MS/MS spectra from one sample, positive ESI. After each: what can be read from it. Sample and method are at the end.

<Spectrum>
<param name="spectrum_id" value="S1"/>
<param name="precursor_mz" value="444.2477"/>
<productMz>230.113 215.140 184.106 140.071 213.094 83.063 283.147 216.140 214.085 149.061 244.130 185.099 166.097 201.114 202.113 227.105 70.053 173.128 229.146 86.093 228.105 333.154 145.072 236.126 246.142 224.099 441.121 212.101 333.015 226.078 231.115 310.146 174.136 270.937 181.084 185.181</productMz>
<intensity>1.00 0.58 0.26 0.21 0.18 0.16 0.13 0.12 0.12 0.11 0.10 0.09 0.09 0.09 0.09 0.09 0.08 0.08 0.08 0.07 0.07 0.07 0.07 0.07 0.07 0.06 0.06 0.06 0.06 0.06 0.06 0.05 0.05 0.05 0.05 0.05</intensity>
<label>"C9H16N3O4+" "C10H19N2O3+" "C8H14N3O2+" "C7H10NO2+" "" "" "" "C14H18NO+" "" "C9H9O2+" "C10H18N3O4+" "" "C8H12N3O+" "" "" "" "" "C8H17N2O2+" "" "" "" "C16H21N4O4+" "C4H9N4O2+" "" "C10H20N3O4+" "C5H14N5O5+" "" "" "" "" "" "" "C6H16N5O+" "" "" ""</label>
</Spectrum>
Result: Likely formula C19H33N5O7 ([M+H]+, ion C19H34N5O7+). (p = 0.84). RT = 1.0 min.
Possible structures for C19H33N5O7 [M+H]+ (probability): CC(C)C(NC(=O)C1CCCN1C(=O)C(NC(=O)C(N)CCC(N)=O)C(C)O)C(=O)O (in silico) 0.14; CC(C)C(NC(=O)C1CCCN1C(=O)C(CCC(N)=O)NC(=O)C(N)C(C)O)C(=O)O (in silico) 0.03; none of these 0.83

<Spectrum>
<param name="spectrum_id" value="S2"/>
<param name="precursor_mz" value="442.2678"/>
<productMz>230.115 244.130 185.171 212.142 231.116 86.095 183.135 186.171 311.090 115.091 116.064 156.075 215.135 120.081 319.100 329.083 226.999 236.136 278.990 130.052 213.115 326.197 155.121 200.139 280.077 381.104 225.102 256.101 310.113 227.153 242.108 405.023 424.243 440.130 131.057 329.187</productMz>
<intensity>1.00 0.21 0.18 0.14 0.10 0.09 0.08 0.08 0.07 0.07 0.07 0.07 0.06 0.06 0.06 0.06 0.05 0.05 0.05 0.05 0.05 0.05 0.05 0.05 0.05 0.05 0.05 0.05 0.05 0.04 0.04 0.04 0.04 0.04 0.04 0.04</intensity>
<label>"C9H16N3O4+" "C10H18N3O4+" "" "" "" "C5H12N+" "" "" "" "" "" "C6H10N3O2+" "" "C8H10N+" "" "" "" "C7H18N5O4+" "" "" "" "" "" "C9H18N3O2+" "" "" "C14H13N2O+" "" "" "" "C5H16N5O6+" "" "" "" "" "C19H25N2O3+"</label>
</Spectrum>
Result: Likely formula C20H35N5O6 ([M+H]+, ion C20H36N5O6+). This scan alone may not settle the call. (p = 0.74). RT = 1.2 min.
Possible structures for C20H35N5O6 [M+H]+ (probability): CCC(C)C(N)C(=O)NC(C(=O)N1CCCC1C(=O)NC(CC(N)=O)C(=O)O)C(C)C (in silico) 0.08; CC(C)CC(N)C(=O)NC(C(=O)N1CCCC1C(=O)NC(CC(N)=O)C(=O)O)C(C)C (in silico) 0.04; none of these 0.88

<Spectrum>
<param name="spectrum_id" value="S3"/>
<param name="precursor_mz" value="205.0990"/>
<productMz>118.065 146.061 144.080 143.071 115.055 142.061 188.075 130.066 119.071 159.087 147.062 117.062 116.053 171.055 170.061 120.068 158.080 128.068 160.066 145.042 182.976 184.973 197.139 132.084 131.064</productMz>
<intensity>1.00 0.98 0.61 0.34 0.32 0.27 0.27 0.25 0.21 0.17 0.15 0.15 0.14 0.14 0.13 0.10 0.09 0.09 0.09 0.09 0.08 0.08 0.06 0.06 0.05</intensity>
<label>"C8H8N+" "C9H8NO+" "C10H10N+" "" "C9H7+" "" "" "C9H8N+" "" "" "" "" "" "C10H7N2O+" "C11H8NO+" "" "" "" "" "" "" "" "" "" ""</label>
</Spectrum>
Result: Tentatively Tryptophan, NC(Cc1c[nH]c2ccccc12)C(=O)O (C11H12N2O2, [M+H]+). Likely class: Indoles and derivatives. (p = 0.70). RT = 1.4 min.
Possible structures for C11H12N2O2 [M+H]+ (probability): Tryptophan, NC(Cc1c[nH]c2ccccc12)C(=O)O 0.70; none of these 0.30

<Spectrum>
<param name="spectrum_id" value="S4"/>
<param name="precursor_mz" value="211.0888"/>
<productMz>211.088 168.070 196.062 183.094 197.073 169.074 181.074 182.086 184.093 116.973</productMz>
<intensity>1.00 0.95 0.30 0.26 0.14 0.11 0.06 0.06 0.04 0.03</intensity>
<label>"C13H11N2O+ (precursor)" "" "" "C12H11N2+" "C12H9N2O+" "" "" "" "" ""</label>
</Spectrum>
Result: [M+H]+ of C13H10N2O, probably Pyocyanin, C[n+]1c2ccccc2nc2c([O-])cccc21. Likely class: Diazanaphthalenes. (p = 0.87). RT = 1.6 min.
Possible structures for C13H10N2O [M+H]+ (probability): Pyocyanin, C[n+]1c2ccccc2nc2c([O-])cccc21 0.87; none of these 0.13

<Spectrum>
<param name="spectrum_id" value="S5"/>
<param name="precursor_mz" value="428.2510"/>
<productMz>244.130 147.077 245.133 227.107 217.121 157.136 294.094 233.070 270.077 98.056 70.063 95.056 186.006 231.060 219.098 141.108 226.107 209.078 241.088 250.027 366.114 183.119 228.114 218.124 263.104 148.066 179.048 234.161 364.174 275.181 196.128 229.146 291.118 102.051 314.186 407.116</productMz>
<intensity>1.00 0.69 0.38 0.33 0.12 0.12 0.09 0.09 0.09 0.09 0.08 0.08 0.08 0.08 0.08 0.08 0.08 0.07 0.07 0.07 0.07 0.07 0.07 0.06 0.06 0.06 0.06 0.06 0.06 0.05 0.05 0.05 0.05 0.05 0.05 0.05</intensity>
<label>"C10H18N3O4+" "C5H11N2O3+" "" "C15H15O2+" "C14H17O2+" "" "" "C15H9N2O+" "" "" "" "" "" "C8H11N2O6+" "C8H15N2O5+" "" "" "" "" "" "" "" "C13H14N3O+" "C7H16N5O3+" "" "" "C13H7O+" "C13H20N3O+" "" "" "C6H18N3O4+" "" "" "" "C18H24N3O2+" ""</label>
</Spectrum>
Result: Likely formula C19H33N5O6 ([M+H]+, ion C19H34N5O6+). Likely class: Polypeptides. This scan alone may not settle the call. (p = 0.90). RT = 1.7 min.
Possible structures for C19H33N5O6 [M+H]+ (probability): CCC(C)C(NC(=O)C(C)N)C(=O)N1CCCC1C(=O)NC(CCC(N)=O)C(=O)O (in silico) 0.11; CC(C)CC(NC(=O)C(C)N)C(=O)N1CCCC1C(=O)NC(CCC(N)=O)C(=O)O (in silico) 0.07; none of these 0.82

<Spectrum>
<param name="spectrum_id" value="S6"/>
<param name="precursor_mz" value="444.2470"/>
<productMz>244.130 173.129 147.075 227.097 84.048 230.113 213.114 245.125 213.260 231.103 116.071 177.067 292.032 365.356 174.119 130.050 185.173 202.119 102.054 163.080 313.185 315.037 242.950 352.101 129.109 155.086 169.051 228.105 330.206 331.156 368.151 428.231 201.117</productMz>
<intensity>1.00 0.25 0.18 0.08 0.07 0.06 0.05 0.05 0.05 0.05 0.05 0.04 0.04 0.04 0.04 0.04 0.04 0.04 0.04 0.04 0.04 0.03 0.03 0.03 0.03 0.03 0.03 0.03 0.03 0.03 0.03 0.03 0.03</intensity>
<label>"C10H18N3O4+" "C8H17N2O2+" "" "C5H15N4O6+" "" "C9H16N3O4+" "" "C9H17N4O4+" "" "C14H15O3+" "C5H10NO2+" "C9H9N2O2+" "" "" "" "" "" "" "" "" "" "" "" "" "" "" "" "" "" "" "" "" ""</label>
</Spectrum>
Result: Likely formula C19H33N5O7 ([M+H]+, ion C19H34N5O7+). This scan alone may not settle the call. (p = 0.80). RT = 1.8 min

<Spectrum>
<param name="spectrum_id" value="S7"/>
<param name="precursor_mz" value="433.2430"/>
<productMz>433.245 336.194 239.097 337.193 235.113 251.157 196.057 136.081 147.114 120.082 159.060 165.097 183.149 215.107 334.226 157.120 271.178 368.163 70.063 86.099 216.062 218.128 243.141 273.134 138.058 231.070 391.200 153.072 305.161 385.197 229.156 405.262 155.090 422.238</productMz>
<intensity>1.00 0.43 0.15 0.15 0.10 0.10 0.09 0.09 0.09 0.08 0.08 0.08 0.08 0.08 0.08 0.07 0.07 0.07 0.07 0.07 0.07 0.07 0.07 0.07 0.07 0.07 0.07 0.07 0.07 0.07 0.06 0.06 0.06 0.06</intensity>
<label>"C20H34N4NaO5+ (precursor)" "C17H26N3O4+" "" "" "C17H15O+" "C10H23N2O5+" "C7H11NNaO4+" "" "" "C8H10N+" "" "C4H13N4O3+" "" "C14H15O2+" "" "" "" "" "C4H8N+" "" "" "" "C8H20N4NaO3+" "" "" "" "C17H28N4NaO5+" "" "" "" "" "" "C4H12N4NaO+" ""</label>
</Spectrum>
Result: [M+Na]+ of C20H34N4O5; a weak lead is CC(C)C(N)C(=O)NC(C(=O)N1CCCC1C(=O)N1CCCC1C(=O)O)C(C)C or something close to it. This ion alone may not settle the call. (p = 0.59). RT = 1.9 min

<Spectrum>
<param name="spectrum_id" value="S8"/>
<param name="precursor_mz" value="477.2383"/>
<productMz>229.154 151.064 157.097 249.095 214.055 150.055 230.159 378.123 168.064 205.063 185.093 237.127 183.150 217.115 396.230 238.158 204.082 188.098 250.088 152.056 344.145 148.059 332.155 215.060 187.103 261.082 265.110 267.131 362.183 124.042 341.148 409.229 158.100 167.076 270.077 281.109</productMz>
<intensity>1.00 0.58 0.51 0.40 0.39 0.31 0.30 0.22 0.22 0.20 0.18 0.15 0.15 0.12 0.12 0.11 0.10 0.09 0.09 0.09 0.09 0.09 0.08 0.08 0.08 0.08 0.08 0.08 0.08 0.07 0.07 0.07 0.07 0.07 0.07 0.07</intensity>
<label>"C11H21N2O3+" "" "C7H13N2O2+" "" "C9H12NO3S+" "C8H8NO2+" "" "" "C8H10NO3+" "" "C8H13N2O3+" "" "C10H19N2O+" "" "" "" "" "" "" "C4H10NO5+" "" "" "C15H26NO5S+" "" "" "" "" "" "" "C3H10NO2S+" "" "" "" "" "" "C8H17N4O7+"</label>
</Spectrum>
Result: Likely formula C20H36N4O7S ([M+H]+, ion C20H37N4O7S+). This scan alone may not settle the call. (p = 0.84). RT = 1.9 min.
Possible structures for C20H36N4O7S [M+H]+ (probability): CCC(C)C(NC(=O)C1CCCN1C(=O)C(CCS(C)=O)NC(=O)C(N)C(C)O)C(=O)O (in silico) 0.07; CC(C)CC(NC(=O)C1CCCN1C(=O)C(CCS(C)=O)NC(=O)C(N)C(C)O)C(=O)O (in silico) 0.03; none of these 0.90

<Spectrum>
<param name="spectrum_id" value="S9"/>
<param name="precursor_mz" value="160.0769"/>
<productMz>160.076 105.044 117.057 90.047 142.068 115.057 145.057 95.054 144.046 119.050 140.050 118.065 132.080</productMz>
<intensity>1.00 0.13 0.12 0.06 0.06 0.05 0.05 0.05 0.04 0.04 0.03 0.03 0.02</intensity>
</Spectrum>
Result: Likely formula C10H9NO ([M+H]+, ion C10H10NO+). RT = 1.9 min

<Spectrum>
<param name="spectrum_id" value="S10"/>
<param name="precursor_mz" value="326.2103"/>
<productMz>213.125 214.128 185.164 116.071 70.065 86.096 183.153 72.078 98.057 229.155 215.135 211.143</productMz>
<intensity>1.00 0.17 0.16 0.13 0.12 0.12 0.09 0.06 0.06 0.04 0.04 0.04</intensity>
<label>"C10H17N2O3+" "" "C10H21N2O+" "C5H10NO2+" "C4H8N+" "C5H12N+" "" "" "" "C11H21N2O3+" "" ""</label>
</Spectrum>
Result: [M+H]+ of C16H27N3O4; a weak lead is Ile-Pro-Pro, CCC(C)C(N)C(=O)N1CCCC1C(=O)N1CCCC1C(=O)O or something close to it. Likely class: Polypeptides. (p = 0.51). RT = 1.9 min.
Possible structures for C16H27N3O4 [M+H]+ (probability): Ile-Pro-Pro, CCC(C)C(N)C(=O)N1CCCC1C(=O)N1CCCC1C(=O)O 0.32; Leu-Pro-Pro, CC(C)CC(N)C(=O)N1CCCC1C(=O)N1CCCC1C(=O)O 0.26; none of these 0.42

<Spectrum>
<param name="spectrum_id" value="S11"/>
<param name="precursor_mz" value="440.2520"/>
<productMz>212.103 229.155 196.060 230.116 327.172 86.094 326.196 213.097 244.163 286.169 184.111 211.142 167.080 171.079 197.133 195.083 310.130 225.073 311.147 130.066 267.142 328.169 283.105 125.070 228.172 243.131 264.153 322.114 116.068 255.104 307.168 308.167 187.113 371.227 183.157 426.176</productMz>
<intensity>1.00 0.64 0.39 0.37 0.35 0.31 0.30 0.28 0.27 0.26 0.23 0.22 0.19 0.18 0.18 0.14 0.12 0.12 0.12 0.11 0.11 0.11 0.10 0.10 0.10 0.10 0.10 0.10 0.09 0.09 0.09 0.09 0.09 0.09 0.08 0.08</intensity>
<label>"C9H14N3O3+" "C11H21N2O3+" "" "C14H16NO2+" "C19H23N2O3+" "" "" "C8H13N4O3+" "C11H22N3O3+" "C8H24N5O6+" "C13H14N+" "" "" "" "C15H17+" "" "C15H20NO6+" "C11H13O5+" "" "C9H8N+" "" "C18H22N3O3+" "C11H15N4O5+" "C6H9N2O+" "" "" "" "" "" "" "" "" "C13H15O+" "C17H31N4O5+" "" ""</label>
</Spectrum>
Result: Likely formula C20H33N5O6 ([M+H]+, ion C20H34N5O6+). This scan alone may not settle the call. (p = 0.87). RT = 2.0 min.
Possible structures for C20H33N5O6 [M+H]+ (probability): CCC(C)C(N)C(=O)N1CCCC1C(=O)NC(CC(N)=O)C(=O)N1CCCC1C(=O)O (in silico) 0.05; CC(C)CC(N)C(=O)N1CCCC1C(=O)NC(CC(N)=O)C(=O)N1CCCC1C(=O)O (in silico) 0.05; none of these 0.90

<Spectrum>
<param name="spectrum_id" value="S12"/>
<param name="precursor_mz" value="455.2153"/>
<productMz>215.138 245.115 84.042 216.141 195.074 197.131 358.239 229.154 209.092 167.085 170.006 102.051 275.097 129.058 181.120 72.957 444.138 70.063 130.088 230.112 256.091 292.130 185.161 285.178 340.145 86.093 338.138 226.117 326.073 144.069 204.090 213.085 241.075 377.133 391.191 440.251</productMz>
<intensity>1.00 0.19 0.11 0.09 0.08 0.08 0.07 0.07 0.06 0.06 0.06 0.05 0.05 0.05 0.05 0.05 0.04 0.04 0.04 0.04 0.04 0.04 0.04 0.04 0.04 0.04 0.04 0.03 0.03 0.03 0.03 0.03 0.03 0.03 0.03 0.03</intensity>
<label>"C10H19N2O3+" "" "" "" "" "" "" "C11H21N2O3+" "C10H13N2O3+" "C13H11+" "" "" "C9H15N4O6+" "" "" "" "" "C4H8N+" "" "C9H16N3O4+" "" "" "" "" "" "" "" "" "" "" "" "" "" "" "" ""</label>
</Spectrum>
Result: Likely formula C20H30N4O8 ([M+H]+, ion C20H31N4O8+). Likely class: Polypeptides. This scan alone may not settle the call. (p = 0.91). RT = 2.0 min.
Possible structures for C20H30N4O8 [M+H]+ (probability): CC(C)C(NC(=O)C1CCCN1C(=O)C(CCC(=O)O)NC(=O)C1CCC(=O)N1)C(=O)O (in silico) 0.20; none of these 0.80

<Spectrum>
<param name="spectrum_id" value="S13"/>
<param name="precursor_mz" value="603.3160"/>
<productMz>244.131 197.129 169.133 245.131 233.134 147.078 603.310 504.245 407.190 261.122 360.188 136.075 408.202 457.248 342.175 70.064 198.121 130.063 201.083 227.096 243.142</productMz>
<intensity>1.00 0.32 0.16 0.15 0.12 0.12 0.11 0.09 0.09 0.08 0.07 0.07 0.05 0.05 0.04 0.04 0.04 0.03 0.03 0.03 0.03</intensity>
<label>"" "C10H17N2O2+" "C9H17N2O+" "" "" "C5H11N2O3+" "C29H43N6O8+ (precursor)" "C24H34N5O7+" "" "" "" "C8H10NO+" "" "C24H33N4O5+" "" "" "" "" "" "" ""</label>
</Spectrum>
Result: Likely CC(C)C(N)C(=O)N1CCCC1C(=O)NC(Cc1ccc(O)cc1)C(=O)N1CCCC1C(=O)NC(CCC(N)=O)C(=O)O or a close isomer (C29H42N6O8, [M+H]+). Likely class: Polypeptides. (p = 0.76). RT = 2.0 min.
Possible structures for C29H42N6O8 [M+H]+ (probability): CC(C)C(N)C(=O)N1CCCC1C(=O)NC(Cc1ccc(O)cc1)C(=O)N1CCCC1C(=O)NC(CCC(N)=O)C(=O)O 0.76; none of these 0.24

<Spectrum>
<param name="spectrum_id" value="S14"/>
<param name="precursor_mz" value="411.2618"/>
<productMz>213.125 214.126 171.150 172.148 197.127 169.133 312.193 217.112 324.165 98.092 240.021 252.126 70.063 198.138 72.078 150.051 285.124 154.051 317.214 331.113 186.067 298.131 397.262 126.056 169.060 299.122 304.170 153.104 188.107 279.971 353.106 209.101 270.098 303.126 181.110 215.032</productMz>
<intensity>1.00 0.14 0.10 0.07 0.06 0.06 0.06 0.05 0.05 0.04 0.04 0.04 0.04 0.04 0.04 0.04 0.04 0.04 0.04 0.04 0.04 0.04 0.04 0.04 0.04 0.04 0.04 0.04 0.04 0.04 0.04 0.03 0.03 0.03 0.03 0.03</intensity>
<label>"C10H17N2O3+" "" "C9H19N2O+" "" "C10H17N2O2+" "C9H17N2O+" "C15H26N3O4+" "" "" "" "" "" "C4H8N+" "" "" "C3H8N3O4+" "" "C7H8NO3+" "" "" "" "" "" "" "" "" "" "" "" "" "" "" "" "" "" ""</label>
</Spectrum>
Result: [M+H]+ of C20H34N4O5; a weak lead is CC(C)C(N)C(=O)NC(C(=O)N1CCCC1C(=O)N1CCCC1C(=O)O)C(C)C or something close to it. (p = 0.50). RT = 2.0 min.
Possible structures for C20H34N4O5 [M+H]+ (probability): CC(C)C(N)C(=O)NC(C(=O)N1CCCC1C(=O)N1CCCC1C(=O)O)C(C)C 0.50; CC(C)C(N)C(=O)N1CCCC1C(=O)OC(=O)C1CCCN1C(=O)C(N)C(C)C 0.04; none of these 0.46

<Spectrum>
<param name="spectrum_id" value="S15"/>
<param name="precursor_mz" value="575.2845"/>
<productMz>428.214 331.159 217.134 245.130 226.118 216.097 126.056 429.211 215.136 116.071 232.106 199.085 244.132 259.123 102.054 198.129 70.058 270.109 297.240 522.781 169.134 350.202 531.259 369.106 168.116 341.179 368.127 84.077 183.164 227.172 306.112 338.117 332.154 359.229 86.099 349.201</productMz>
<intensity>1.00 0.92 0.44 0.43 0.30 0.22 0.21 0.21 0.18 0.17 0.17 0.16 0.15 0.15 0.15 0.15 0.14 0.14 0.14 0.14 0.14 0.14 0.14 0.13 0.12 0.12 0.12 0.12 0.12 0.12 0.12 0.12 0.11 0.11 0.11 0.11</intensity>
<label>"" "" "C13H17N2O+" "" "C10H16N3O3+" "C8H14N3O4+" "C6H8NO2+" "" "" "C5H10NO2+" "" "" "" "" "" "C14H16N+" "" "C11H16N3O5+" "" "" "C9H17N2O+" "C13H28N5O6+" "C25H35N6O7+" "" "" "" "" "" "" "" "" "C18H16N3O4+" "C12H22N5O6+" "" "" ""</label>
</Spectrum>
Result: Likely NC(=O)CCC(NC(=O)C1CCCN1C(=O)C1CCCN1C(=O)C(N)Cc1ccccc1)C(=O)NC(CO)C(=O)O or a close isomer (C27H38N6O8, [M+H]+). Likely class: Polypeptides. This scan alone may not settle the call. (p = 0.72). RT = 2.0 min.
Possible structures for C27H38N6O8 [M+H]+ (probability): NC(=O)CCC(NC(=O)C1CCCN1C(=O)C1CCCN1C(=O)C(N)Cc1ccccc1)C(=O)NC(CO)C(=O)O 0.72; none of these 0.28

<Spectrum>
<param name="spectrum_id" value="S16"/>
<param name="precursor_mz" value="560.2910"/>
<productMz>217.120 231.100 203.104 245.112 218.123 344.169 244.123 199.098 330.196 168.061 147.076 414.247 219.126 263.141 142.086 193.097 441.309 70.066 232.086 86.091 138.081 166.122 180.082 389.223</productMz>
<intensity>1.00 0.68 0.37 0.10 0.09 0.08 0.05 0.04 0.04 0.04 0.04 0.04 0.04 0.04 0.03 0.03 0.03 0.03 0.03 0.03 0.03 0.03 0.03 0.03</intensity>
<label>"" "" "C8H15N2O4+" "C10H17N2O5+" "" "" "C5H18N5O6+" "" "C10H28N5O7+" "C3H10N3O5+" "" "" "" "" "" "" "" "" "" "" "" "" "" ""</label>
</Spectrum>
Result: Likely formula C24H41N5O10 ([M+H]+, ion C24H42N5O10+). (p = 0.89). RT = 2.0 min.
Possible structures for C24H41N5O10 [M+H]+ (probability): CCC(C)C(NC(=O)C(CCC(=O)O)NC(=O)C(N)C(C)O)C(=O)N1CCCC1C(=O)NC(C(=O)O)C(C)O (in silico) 0.10; CC(C)CC(NC(=O)C(CCC(=O)O)NC(=O)C(N)C(C)O)C(=O)N1CCCC1C(=O)NC(C(=O)O)C(C)O (in silico) 0.05; none of these 0.85

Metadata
Species: Pseudomonas aeruginosa
MS platform: microTOF LC
Extract: ethyl acetate/methanol
Genotype: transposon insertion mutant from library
Strain: PA14
Data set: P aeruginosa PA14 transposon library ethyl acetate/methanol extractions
